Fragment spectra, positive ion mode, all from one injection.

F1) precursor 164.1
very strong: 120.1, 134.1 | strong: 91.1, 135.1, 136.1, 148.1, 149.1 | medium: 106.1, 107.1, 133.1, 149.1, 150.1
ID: Composition C11H18N+; not identified further. A better scan would help confirm this. tR 8.6 min.

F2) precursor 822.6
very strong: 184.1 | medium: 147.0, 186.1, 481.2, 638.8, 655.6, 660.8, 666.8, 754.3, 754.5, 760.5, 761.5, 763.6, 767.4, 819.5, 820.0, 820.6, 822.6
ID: Tentatively the lipid PC O-40:5 (C48H88NO7P, [M+H]+). (p = 0.57). tR 8.9 min.

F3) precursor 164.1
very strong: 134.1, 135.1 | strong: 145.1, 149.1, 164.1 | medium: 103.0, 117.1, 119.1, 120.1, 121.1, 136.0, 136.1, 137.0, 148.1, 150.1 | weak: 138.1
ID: Ion C11H18N+, likely [M+H]+ of C11H17N; structure open. tR 8.9 min.

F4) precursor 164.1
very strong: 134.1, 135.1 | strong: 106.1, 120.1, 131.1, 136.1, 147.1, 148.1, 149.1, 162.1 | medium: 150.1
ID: Ion C11H18N+, likely [M+H]+ of C11H17N; structure open. tR 8.7 min.

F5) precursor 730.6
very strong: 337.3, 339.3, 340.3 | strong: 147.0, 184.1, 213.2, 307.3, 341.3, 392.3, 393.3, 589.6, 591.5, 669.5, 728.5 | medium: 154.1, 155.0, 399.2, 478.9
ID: Tentative composition C41H81NO7P+. tR 8.0 min.

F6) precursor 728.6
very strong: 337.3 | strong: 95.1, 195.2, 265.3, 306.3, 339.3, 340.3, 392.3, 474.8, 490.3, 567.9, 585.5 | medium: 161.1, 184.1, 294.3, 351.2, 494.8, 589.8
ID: Tentative composition C41H79NO7P+. tR 7.4 min.

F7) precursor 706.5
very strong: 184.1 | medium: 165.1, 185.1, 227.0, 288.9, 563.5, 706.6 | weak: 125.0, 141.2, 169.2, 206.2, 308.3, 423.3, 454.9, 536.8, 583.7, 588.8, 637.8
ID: Likely the lipid PC 30:0 (C38H76NO8P, [M+H]+). (p = 0.74). tR 8.0 min.

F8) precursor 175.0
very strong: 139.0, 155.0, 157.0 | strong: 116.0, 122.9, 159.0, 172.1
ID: Likely inorganic or metal-containing ion. (p = 0.65). tR 7.5 min.

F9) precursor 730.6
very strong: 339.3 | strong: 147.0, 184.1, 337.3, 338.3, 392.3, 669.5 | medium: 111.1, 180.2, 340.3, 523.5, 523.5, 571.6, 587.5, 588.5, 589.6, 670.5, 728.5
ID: Tentative composition C41H81NO7P+. tR 8.1 min.

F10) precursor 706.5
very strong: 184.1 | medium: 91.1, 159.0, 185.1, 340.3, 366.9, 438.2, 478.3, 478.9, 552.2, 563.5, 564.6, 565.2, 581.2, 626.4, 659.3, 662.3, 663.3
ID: Tentatively the lipid PC 30:0 (C38H76NO8P, [M+H]+). A better scan would help confirm this. (p = 0.69). tR 8.0 min.

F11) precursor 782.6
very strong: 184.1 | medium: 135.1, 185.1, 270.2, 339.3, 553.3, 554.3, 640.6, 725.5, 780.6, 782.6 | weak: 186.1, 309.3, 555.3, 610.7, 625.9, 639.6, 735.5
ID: Ion C44H81NO8P+, likely [M+H]+ of C44H80NO8P; structure open. Likely class: Glycerophospholipids. A better scan would help confirm this. (p = 0.86). tR 7.9 min.

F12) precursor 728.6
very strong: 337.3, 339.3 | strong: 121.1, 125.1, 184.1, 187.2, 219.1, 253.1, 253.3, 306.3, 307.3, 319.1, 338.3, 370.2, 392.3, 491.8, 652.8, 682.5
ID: Tentative composition C41H79NO7P+. A better scan would help confirm this. tR 7.2 min.

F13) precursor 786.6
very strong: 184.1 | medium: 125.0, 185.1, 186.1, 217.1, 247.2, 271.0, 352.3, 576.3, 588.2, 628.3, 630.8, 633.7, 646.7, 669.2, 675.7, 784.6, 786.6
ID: Tentative composition C44H85NO8P+. tR 7.2 min.

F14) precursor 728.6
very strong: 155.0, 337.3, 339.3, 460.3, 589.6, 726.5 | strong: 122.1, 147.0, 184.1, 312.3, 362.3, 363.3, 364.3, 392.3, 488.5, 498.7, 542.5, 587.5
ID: Tentative composition C41H79NO7P+. A better scan would help confirm this. tR 7.4 min.

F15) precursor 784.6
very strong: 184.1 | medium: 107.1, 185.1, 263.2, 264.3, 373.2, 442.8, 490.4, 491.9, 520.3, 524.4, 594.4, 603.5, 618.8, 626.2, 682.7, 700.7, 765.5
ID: Tentative composition C44H83NO8P+. A better scan would help confirm this. (p = 0.72). tR 7.4 min.

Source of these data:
Sample origin: Homo sapiens
Mass spectrometer: maXis
Sample: clinical group: cystic fibrosis; material: sputum; extract: ethyl acetate then methanol; method: Bruker maXis qTOF, positive mode, LC-MS/MS
Study: CF Sputum Samples Exacerbation Longitudinal
Repository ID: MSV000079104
